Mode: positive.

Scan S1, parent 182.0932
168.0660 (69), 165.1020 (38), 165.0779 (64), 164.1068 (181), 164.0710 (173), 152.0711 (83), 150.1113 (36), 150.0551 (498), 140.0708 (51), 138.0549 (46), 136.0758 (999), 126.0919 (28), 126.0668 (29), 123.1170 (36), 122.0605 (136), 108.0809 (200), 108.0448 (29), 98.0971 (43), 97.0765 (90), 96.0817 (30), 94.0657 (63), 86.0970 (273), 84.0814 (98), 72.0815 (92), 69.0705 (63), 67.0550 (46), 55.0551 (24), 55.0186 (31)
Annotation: Small ions: 152.0711 C8H10NO2+, 140.0708 C7H10NO2+, 136.0758 C8H10NO+, 122.0605 C7H8NO+, 108.0809 C7H10N+, 97.0765 C5H9N2+, 94.0657 C6H8N+, 86.0970 C5H12N+, 84.0814 C5H10N+, 72.0815 C4H10N+, 69.0705 C5H9+. Formula: undetermined. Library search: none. Retention time: 279 s.

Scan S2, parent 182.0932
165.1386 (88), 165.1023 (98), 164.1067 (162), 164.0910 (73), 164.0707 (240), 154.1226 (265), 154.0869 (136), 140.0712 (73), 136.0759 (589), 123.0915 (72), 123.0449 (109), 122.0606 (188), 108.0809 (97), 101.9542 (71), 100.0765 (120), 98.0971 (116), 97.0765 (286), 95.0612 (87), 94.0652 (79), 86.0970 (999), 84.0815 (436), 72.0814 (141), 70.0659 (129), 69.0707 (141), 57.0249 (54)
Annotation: Small ions: 154.0869 C8H12NO2+, 140.0712 C7H10NO2+, 136.0759 C8H10NO+, 123.0915 C7H11N2+, 123.0449 C7H7O2+, 122.0606 C7H8NO+, 108.0809 C7H10N+, 100.0765 C5H10NO+, 98.0971 C6H12N+, 97.0765 C5H9N2+, 95.0612 C5H7N2+, 94.0652 C6H8N+, 86.0970 C5H12N+, 84.0815 C5H10N+, 72.0814 C4H10N+, 70.0659 C4H8N+, 69.0707 C5H9+. Formula: undetermined. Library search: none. Retention time: 283 s.

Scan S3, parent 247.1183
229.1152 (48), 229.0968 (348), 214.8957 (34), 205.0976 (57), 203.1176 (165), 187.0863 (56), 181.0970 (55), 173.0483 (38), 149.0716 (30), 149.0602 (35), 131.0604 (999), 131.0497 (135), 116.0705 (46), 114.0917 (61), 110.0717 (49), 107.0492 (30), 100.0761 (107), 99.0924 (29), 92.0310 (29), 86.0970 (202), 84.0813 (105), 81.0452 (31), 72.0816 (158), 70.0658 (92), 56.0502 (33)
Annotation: Small ions: 131.0604 C8H7N2+, 114.0917 C6H12NO+, 100.0761 C5H10NO+, 86.0970 C5H12N+, 84.0813 C5H10N+, 72.0816 C4H10N+, 70.0658 C4H8N+. Formula: undetermined. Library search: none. Retention time: 280 s.

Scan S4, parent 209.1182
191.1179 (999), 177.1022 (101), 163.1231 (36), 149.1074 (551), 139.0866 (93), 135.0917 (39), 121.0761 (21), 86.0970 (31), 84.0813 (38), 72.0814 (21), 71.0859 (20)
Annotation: Formula: undetermined. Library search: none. Retention time: 283 s.

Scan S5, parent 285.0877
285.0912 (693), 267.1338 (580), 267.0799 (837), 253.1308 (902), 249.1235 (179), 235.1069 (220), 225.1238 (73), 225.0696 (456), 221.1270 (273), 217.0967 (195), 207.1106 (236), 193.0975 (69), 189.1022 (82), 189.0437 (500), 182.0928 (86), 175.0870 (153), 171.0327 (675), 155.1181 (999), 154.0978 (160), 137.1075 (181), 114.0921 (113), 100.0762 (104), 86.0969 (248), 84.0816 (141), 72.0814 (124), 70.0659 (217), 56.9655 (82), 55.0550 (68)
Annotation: Small ions: 154.0978 C7H12N3O+, 100.0762 C5H10NO+, 84.0816 C5H10N+, 72.0814 C4H10N+, 70.0659 C4H8N+, 55.0550 C4H7+. Formula: undetermined. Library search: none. Retention time: 278 s.

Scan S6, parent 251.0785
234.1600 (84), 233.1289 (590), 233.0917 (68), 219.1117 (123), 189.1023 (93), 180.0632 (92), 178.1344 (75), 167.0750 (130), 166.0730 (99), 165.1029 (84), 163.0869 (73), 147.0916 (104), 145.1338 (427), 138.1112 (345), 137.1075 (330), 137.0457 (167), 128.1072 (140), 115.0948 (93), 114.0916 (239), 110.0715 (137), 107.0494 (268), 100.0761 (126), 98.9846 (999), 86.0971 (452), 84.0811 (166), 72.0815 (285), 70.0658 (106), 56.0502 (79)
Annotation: Small ions: 147.0916 C9H11N2+, 137.1075 C8H13N2+, 128.1072 C7H14NO+, 114.0916 C6H12NO+, 110.0715 C5H8N3+, 107.0494 C7H7O+, 100.0761 C5H10NO+, 86.0971 C5H12N+, 84.0811 C5H10N+, 72.0815 C4H10N+, 70.0658 C4H8N+, 56.0502 C3H6N+. Formula: undetermined. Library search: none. Retention time: 281 s.

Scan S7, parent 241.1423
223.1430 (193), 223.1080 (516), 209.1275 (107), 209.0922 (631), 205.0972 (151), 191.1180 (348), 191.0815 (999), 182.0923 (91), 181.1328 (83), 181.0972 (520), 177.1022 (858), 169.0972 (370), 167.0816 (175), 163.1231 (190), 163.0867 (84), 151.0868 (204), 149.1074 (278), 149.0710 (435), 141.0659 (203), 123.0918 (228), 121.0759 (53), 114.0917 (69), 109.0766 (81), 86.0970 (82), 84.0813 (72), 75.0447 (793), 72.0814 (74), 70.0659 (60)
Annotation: Small ions: 167.0816 C8H11N2O2+, 163.1231 C10H15N2+, 149.1074 C9H13N2+, 123.0918 C7H11N2+, 121.0759 C7H9N2+, 109.0766 C6H9N2+, 86.0970 C5H12N+, 84.0813 C5H10N+, 75.0447 C3H7O2+, 72.0814 C4H10N+, 70.0659 C4H8N+. Formula: undetermined. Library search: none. Retention time: 280 s.

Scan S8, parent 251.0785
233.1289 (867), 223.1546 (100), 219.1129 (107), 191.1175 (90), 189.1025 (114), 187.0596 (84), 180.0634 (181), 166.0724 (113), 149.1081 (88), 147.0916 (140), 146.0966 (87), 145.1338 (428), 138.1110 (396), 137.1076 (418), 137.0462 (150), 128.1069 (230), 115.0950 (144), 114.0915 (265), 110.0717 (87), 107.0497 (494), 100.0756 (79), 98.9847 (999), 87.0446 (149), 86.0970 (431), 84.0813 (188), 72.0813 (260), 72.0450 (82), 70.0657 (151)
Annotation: Small ions: 147.0916 C9H11N2+, 137.1076 C8H13N2+, 137.0462 C5H5N4O+, 114.0915 C6H12NO+, 110.0717 C5H8N3+, 107.0497 C7H7O+, 87.0446 C4H7O2+, 86.0970 C5H12N+, 84.0813 C5H10N+, 72.0813 C4H10N+, 72.0450 C3H6NO+, 70.0657 C4H8N+. Formula: undetermined. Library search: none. Retention time: 281 s.

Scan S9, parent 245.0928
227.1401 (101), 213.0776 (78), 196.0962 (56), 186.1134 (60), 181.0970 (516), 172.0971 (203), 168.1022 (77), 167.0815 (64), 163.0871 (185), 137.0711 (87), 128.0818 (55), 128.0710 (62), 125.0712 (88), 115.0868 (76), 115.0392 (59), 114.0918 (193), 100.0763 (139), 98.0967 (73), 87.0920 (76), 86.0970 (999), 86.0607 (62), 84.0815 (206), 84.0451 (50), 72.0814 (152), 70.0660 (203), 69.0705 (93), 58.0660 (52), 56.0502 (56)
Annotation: Small ions: 137.0711 C7H9N2O+, 128.0818 C5H10N3O+, 125.0712 C6H9N2O+, 115.0392 C5H7O3+, 87.0920 C4H11N2+, 86.0607 C4H8NO+, 84.0451 C4H6NO+, 69.0705 C5H9+, 56.0502 C3H6N+. Formula candidates: C13H13N2O3+ (score 0.10, explains 77%). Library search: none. Retention time: 280 s.

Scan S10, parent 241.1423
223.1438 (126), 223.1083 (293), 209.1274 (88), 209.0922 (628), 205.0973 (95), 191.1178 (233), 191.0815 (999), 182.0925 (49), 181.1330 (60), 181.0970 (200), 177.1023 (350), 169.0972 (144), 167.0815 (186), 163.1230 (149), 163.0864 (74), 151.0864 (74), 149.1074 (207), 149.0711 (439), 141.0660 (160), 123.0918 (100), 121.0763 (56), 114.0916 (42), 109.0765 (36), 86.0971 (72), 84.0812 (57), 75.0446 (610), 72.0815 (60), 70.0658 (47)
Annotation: Small ions: 163.1230 C10H15N2+, 149.1074 C9H13N2+, 123.0918 C7H11N2+, 121.0763 C7H9N2+, 86.0971 C5H12N+, 84.0812 C5H10N+, 75.0446 C3H7O2+, 72.0815 C4H10N+. Formula: undetermined. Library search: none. Retention time: 280 s.

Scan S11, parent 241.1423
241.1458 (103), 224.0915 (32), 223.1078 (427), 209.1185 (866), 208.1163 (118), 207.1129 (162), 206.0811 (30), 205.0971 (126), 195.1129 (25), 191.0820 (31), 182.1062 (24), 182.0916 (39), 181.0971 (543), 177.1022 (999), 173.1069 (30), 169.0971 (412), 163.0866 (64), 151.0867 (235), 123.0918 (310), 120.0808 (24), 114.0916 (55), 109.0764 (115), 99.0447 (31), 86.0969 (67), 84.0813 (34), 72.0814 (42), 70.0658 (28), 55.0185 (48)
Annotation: Small ions: 123.0918 C7H11N2+, 109.0764 C6H9N2+, 86.0969 C5H12N+. Formula: undetermined. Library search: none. Retention time: 283 s.

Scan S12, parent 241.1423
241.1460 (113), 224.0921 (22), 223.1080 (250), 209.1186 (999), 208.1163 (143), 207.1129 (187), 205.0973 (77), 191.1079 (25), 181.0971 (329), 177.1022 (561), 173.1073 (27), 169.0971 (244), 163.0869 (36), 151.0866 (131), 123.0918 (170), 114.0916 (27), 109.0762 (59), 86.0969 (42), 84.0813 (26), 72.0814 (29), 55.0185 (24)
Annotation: Small ions: 123.0918 C7H11N2+, 109.0762 C6H9N2+. Formula: undetermined. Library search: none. Retention time: 283 s.

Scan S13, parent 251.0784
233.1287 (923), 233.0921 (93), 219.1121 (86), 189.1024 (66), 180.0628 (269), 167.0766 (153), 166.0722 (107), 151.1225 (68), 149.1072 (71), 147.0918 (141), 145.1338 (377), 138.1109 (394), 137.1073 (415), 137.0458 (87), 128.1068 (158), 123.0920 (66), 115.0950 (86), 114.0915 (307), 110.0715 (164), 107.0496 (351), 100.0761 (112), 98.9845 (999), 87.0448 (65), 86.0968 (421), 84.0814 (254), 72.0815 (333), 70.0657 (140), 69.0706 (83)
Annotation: Small ions: 147.0918 C9H11N2+, 137.1073 C8H13N2+, 137.0458 C5H5N4O+, 123.0920 C7H11N2+, 114.0915 C6H12NO+, 110.0715 C5H8N3+, 107.0496 C7H7O+, 100.0761 C5H10NO+, 87.0448 C4H7O2+, 86.0968 C5H12N+, 84.0814 C5H10N+, 72.0815 C4H10N+, 70.0657 C4H8N+, 69.0706 C5H9+. Formula: undetermined. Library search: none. Retention time: 280 s.

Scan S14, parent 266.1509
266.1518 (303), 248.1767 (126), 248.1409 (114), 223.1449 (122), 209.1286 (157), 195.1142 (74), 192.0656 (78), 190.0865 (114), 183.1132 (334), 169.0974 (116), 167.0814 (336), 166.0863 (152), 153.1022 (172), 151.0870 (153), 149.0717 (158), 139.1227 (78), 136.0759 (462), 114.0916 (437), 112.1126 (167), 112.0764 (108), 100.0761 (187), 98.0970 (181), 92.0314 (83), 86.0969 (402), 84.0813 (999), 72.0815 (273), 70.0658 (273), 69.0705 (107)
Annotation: Ion formula probably C13H20N3O3+. A better scan would help confirm this. Retention time: 278 s.
Peak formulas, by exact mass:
69.0705 C5H9+
70.0658 C4H8N+
72.0815 C4H10N+
84.0813 C5H10N+
86.0969 C5H12N+
98.0970 C6H12N+
100.0761 C5H10NO+
112.0764 C6H10NO+
112.1126 C7H14N+
114.0916 C6H12NO+
136.0759 C8H10NO+
139.1227 C8H15N2+
149.0717 C8H9N2O+
151.0870 C8H11N2O+
153.1022 C8H13N2O+
166.0863 C9H12NO2+
167.0814 C8H11N2O2+ loss of C5H9NO
169.0974 C8H13N2O2+ loss of C5H7NO
183.1132 C9H15N2O2+ loss of C4H5NO
190.0865 C11H12NO2+ loss of C2H8N2O
192.0656 C10H10NO3+ loss of C3H10N2
195.1142 C10H15N2O2+ loss of C3H5NO
209.1286 C11H17N2O2+ loss of C2H3NO
223.1449 C12H19N2O2+ loss of HNCO
248.1409 C13H18N3O2+ loss of H2O
266.1518 precursor

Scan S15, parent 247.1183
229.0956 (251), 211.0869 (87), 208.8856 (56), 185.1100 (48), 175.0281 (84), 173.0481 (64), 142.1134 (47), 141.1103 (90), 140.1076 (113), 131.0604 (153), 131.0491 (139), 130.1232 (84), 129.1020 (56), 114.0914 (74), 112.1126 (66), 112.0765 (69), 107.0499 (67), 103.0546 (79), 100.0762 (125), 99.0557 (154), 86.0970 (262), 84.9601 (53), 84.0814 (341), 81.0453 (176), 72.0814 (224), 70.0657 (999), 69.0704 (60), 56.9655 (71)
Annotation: Small ions: 140.1076 C8H14NO+, 131.0604 C8H7N2+, 114.0914 C6H12NO+, 112.1126 C7H14N+, 112.0765 C6H10NO+, 100.0762 C5H10NO+, 99.0557 C4H7N2O+, 86.0970 C5H12N+, 84.0814 C5H10N+, 81.0453 C4H5N2+, 72.0814 C4H10N+, 70.0657 C4H8N+, 69.0704 C5H9+. Formula: undetermined. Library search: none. Retention time: 283 s.

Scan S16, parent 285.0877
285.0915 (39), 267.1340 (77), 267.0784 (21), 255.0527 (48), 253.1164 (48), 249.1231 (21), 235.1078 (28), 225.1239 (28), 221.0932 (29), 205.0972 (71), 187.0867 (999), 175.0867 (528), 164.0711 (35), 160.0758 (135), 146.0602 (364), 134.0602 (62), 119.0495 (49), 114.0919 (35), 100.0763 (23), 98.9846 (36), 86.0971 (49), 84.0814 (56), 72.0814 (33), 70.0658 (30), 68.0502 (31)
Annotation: Formula candidates: C15H13N2O4+ (score 0.84, explains 86%). Top candidate: [M+H]+ of C15H12N2O4. Assuming C15H13N2O4+: fragments: 187.0867 C11H11N2O+, 160.0758 C10H10NO+, 146.0602 C9H8NO+, 134.0602 C8H8NO+, 119.0495 C8H7O+. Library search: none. Retention time: 281 s.

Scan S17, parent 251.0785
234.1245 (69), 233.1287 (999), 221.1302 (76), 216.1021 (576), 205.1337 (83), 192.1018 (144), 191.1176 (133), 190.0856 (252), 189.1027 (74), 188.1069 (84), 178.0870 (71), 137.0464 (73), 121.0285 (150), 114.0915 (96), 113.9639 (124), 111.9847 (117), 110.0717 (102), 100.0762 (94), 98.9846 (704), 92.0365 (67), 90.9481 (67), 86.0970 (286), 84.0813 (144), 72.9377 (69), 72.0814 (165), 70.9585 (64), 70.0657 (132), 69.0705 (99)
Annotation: Small ions: 137.0464 C5H5N4O+, 114.0915 C6H12NO+, 110.0717 C5H8N3+, 100.0762 C5H10NO+, 86.0970 C5H12N+, 84.0813 C5H10N+, 72.0814 C4H10N+, 70.0657 C4H8N+, 69.0705 C5H9+. Formula: undetermined. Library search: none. Retention time: 277 s.

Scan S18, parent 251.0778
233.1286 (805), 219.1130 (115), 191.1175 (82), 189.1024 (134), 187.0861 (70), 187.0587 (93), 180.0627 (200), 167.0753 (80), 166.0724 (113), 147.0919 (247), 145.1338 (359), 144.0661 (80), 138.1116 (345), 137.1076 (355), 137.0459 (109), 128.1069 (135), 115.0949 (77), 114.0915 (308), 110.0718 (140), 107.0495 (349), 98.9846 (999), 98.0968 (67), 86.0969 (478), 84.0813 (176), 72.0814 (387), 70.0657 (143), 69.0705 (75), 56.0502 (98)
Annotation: Small ions: 147.0919 C9H11N2+, 144.0661 C6H10NO3+, 137.1076 C8H13N2+, 137.0459 C5H5N4O+, 114.0915 C6H12NO+, 110.0718 C5H8N3+, 107.0495 C7H7O+, 98.0968 C6H12N+, 86.0969 C5H12N+, 84.0813 C5H10N+, 72.0814 C4H10N+, 70.0657 C4H8N+, 69.0705 C5H9+, 56.0502 C3H6N+. Formula: undetermined. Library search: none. Retention time: 280 s.

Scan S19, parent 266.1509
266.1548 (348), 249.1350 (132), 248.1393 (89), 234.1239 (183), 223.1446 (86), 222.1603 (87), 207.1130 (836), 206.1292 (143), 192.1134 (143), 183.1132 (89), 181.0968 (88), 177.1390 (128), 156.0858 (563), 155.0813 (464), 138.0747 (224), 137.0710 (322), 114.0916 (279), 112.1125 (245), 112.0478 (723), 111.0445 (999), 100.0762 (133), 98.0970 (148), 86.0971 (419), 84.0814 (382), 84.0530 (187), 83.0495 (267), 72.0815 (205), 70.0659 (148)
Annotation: Ion formula probably C13H20N3O3+. A better scan would help confirm this. Retention time: 281 s.
Peak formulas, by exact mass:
70.0659 C4H8N+
72.0815 C4H10N+
83.0495 C5H7O+
84.0814 C5H10N+
86.0971 C5H12N+
98.0970 C6H12N+
100.0762 C5H10NO+
111.0445 C6H7O2+
112.1125 C7H14N+
114.0916 C6H12NO+
137.0710 C7H9N2O+
155.0813 C7H11N2O2+
177.1390 C11H17N2+ loss of C2H3NO3
181.0968 C9H13N2O2+ loss of C4H7NO
183.1132 C9H15N2O2+ loss of C4H5NO
192.1134 C10H14N3O+ loss of C3H6O2
206.1292 C11H16N3O+ loss of C2H4O2
207.1130 C11H15N2O2+ loss of C2H5NO
222.1603 C12H20N3O+ loss of CO2
223.1446 C12H19N2O2+ loss of HNCO
234.1239 C12H16N3O2+ loss of CH4O
248.1393 C13H18N3O2+ loss of H2O

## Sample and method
Organism: Caenorhabditis elegans
Acquired on: Q Exactive HF
Preparation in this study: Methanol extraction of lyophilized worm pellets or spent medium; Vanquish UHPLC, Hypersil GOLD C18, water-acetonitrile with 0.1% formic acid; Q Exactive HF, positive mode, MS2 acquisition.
Genotype: wild type (N2)
Material: spent medium (exo-metabolome)
Method: MS2 acquisition: prm
Title: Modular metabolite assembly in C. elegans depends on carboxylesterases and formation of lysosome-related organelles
